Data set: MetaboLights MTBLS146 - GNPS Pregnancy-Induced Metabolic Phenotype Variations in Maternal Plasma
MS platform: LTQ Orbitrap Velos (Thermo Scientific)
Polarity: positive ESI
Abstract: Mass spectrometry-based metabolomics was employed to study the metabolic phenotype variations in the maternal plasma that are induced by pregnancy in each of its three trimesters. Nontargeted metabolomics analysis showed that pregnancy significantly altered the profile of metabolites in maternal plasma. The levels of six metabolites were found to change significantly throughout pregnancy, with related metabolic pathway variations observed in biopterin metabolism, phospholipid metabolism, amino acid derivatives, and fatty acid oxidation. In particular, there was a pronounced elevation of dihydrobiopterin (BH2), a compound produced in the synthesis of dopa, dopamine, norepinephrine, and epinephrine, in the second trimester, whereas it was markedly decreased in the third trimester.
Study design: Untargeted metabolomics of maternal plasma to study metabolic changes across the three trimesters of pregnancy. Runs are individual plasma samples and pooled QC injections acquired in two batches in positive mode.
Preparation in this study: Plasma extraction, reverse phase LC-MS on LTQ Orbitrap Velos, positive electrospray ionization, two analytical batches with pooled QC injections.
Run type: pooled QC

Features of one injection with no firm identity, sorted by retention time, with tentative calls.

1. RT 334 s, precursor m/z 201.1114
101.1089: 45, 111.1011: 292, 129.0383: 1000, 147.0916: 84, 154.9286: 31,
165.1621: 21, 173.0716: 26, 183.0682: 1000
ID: Best ion formula, uncertain: C10H17O4+. A better scan would help confirm this. Some main peaks are unassigned, so the spectrum may be mixed.

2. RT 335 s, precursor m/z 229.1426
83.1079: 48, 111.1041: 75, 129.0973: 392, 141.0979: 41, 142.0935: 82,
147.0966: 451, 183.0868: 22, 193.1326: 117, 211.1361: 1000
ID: Best ion formula, uncertain: C12H21O4+. A better scan would help confirm this. Some main peaks are unassigned, so the spectrum may be mixed.

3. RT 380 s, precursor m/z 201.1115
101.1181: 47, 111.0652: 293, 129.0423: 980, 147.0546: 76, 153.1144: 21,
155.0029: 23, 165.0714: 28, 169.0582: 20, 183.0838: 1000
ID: Best ion formula, uncertain: C10H17O4+. A better scan would help confirm this. Some main peaks are unassigned, so the spectrum may be mixed.

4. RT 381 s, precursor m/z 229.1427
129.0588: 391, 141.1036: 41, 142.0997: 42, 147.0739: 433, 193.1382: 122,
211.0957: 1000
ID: Best ion formula, uncertain: C12H21O4+. A better scan would help confirm this. Some main peaks are unassigned, so the spectrum may be mixed.

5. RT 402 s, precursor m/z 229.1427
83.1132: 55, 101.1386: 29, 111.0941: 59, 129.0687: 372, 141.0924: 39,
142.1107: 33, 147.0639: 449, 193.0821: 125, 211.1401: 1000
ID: Ion formula C12H21O4+; adduct and structure open. A better scan would help confirm this. Some main peaks are unassigned, so the spectrum may be mixed.

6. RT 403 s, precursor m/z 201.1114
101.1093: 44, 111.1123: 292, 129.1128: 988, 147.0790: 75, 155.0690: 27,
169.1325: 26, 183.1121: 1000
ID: Best ion formula, uncertain: C10H17O4+. A better scan would help confirm this. Some main peaks are unassigned, so the spectrum may be mixed.

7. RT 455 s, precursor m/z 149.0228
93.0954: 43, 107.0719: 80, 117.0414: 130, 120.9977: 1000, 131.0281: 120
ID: Best ion formula, uncertain: C8H5O3+. A better scan would help confirm this. Some main peaks are unassigned, so the spectrum may be mixed.

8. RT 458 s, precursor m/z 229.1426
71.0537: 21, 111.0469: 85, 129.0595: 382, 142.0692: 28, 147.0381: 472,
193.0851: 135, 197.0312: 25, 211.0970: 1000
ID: Best ion formula, uncertain: C12H21O4+. A better scan would help confirm this. Some main peaks are unassigned, so the spectrum may be mixed.

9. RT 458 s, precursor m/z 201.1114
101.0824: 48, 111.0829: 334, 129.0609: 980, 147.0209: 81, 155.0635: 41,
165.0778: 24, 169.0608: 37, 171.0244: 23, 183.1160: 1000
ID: Best ion formula, uncertain: C10H17O4+. A better scan would help confirm this. Some main peaks are unassigned, so the spectrum may be mixed.

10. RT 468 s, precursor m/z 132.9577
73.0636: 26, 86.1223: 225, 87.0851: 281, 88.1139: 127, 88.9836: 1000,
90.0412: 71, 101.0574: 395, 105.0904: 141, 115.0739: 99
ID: Likely inorganic or metal-containing ion. A better scan would help confirm this. (p = 0.78)

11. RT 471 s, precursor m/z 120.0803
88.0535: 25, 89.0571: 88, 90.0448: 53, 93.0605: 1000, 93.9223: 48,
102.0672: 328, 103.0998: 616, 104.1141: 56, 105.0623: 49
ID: Best ion formula, uncertain: C8H10N+. A better scan would help confirm this. Some main peaks are unassigned, so the spectrum may be mixed.

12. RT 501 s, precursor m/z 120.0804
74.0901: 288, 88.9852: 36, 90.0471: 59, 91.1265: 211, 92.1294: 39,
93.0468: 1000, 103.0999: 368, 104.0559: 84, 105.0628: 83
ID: Best ion formula, uncertain: C8H10N+. A better scan would help confirm this. Some main peaks are unassigned, so the spectrum may be mixed.

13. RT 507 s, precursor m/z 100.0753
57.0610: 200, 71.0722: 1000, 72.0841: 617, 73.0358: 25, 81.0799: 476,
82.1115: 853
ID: Ion formula C5H10NO+; adduct and structure open.

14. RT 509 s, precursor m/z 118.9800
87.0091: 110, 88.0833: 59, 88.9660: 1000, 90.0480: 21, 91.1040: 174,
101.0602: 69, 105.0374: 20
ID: Likely inorganic or metal-containing ion. A better scan would help confirm this. (p = 0.78)

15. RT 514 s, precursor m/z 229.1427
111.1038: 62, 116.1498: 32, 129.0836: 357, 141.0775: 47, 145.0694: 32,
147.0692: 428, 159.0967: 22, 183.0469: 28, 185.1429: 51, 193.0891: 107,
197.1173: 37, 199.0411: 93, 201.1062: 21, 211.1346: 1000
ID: Best ion formula, uncertain: C12H21O4+. A better scan would help confirm this. (p = 0.83).
Assigned peaks: 211.1346 = C12H19O3+ (H2O lost)

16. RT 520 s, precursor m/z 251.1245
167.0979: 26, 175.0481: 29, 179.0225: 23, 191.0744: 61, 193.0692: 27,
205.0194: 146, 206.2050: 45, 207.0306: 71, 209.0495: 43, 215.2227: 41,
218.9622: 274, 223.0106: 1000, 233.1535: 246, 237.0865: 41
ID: Best ion formula, uncertain: C12H20NaO4+. This ion alone may not settle the call. Some main peaks are unassigned, so the spectrum may be mixed.

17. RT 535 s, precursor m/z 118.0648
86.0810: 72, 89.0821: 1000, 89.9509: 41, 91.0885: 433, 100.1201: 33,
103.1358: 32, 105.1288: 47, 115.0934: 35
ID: Best ion formula, uncertain: C8H8N+. A better scan would help confirm this. Some main peaks are unassigned, so the spectrum may be mixed.

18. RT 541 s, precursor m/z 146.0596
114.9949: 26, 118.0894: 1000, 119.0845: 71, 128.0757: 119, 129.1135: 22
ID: Best ion formula, uncertain: C9H8NO+. A better scan would help confirm this. Some main peaks are unassigned, so the spectrum may be mixed.

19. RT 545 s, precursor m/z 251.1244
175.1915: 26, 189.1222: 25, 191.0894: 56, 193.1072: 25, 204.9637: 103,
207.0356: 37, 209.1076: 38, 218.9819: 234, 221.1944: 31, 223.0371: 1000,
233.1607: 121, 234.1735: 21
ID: Best ion formula, uncertain: C12H20NaO4+. This ion alone may not settle the call. Some main peaks are unassigned, so the spectrum may be mixed.

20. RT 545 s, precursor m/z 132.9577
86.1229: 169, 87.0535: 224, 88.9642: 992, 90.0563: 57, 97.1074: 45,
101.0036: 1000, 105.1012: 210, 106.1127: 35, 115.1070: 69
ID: Likely inorganic or metal-containing ion. A better scan would help confirm this. (p = 0.78)

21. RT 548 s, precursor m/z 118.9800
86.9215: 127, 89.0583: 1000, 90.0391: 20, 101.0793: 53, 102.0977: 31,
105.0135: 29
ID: Likely inorganic or metal-containing ion. A better scan would help confirm this. (p = 0.78)

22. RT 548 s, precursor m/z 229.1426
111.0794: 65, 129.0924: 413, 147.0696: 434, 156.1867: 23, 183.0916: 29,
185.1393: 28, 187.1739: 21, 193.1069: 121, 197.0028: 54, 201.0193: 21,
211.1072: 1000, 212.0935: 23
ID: Ion formula C12H21O4+; adduct and structure open. A better scan would help confirm this. Some main peaks are unassigned, so the spectrum may be mixed.

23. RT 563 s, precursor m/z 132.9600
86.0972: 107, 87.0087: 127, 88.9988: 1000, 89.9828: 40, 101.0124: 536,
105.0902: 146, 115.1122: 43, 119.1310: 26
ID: Likely inorganic or metal-containing ion. A better scan would help confirm this. (p = 0.78)

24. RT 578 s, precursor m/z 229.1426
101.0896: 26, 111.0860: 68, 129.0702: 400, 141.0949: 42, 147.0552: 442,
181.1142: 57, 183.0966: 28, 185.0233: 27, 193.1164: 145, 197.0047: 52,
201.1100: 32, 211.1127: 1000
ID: Ion formula C12H21O4+; adduct and structure open. A better scan would help confirm this. Some main peaks are unassigned, so the spectrum may be mixed.

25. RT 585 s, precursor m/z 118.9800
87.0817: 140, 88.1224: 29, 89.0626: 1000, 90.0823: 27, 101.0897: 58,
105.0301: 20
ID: Likely inorganic or metal-containing ion. A better scan would help confirm this. (p = 0.78)

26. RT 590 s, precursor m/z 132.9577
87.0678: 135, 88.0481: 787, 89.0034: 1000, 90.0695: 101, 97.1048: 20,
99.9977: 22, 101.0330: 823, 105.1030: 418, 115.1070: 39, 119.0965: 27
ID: Likely inorganic or metal-containing ion. A better scan would help confirm this. (p = 0.70)

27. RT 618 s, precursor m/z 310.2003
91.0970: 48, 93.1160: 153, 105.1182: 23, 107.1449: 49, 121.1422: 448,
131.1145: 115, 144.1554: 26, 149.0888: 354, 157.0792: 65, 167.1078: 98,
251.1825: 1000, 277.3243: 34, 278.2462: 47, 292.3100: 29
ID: Best ion formula, uncertain: C15H29NNaO4+. This ion alone may not settle the call. Some main peaks are unassigned, so the spectrum may be mixed.

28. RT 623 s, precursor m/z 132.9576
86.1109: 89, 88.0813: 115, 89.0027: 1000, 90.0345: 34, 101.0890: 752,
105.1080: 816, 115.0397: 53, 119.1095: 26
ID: Likely inorganic or metal-containing ion. A better scan would help confirm this. (p = 0.64)

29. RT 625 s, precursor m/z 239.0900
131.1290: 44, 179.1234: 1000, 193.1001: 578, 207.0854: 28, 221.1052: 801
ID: Best ion formula, uncertain: C12H15O5+. A better scan would help confirm this. Some main peaks are unassigned, so the spectrum may be mixed.
